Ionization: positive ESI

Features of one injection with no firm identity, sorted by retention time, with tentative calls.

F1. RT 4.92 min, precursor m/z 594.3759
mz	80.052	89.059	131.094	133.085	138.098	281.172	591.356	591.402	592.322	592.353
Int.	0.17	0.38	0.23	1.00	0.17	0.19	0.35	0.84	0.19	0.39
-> Ion formula probably C29H54NO11+. The selected precursor is its M+2 isotope peak.

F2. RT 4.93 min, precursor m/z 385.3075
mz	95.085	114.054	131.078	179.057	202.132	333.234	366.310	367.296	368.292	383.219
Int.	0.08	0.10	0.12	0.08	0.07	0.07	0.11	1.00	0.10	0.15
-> Ion formula probably C21H41N2O4+. This scan alone may not settle the call. (p = 0.80).
Peak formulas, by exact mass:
- 367.296 = C21H39N2O3+ (loss of H2O)
- 114.054 = C5H8NO2+
- 95.085 = C7H11+

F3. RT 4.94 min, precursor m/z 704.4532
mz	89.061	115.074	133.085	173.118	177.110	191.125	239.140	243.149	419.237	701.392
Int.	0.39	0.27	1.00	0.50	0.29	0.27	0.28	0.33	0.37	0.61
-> Unknown.
